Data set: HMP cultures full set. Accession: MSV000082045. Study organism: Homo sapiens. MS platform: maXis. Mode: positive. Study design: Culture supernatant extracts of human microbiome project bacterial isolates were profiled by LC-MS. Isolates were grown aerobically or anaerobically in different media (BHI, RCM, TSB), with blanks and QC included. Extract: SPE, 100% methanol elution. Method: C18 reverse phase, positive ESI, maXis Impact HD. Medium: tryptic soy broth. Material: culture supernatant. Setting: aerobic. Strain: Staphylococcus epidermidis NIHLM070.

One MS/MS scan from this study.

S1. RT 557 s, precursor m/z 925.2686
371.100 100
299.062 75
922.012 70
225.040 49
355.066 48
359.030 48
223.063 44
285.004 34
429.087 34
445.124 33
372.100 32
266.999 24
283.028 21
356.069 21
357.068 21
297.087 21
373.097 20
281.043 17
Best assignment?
Likely siloxane background ion. This scan alone may not settle the call. (p = 0.93)
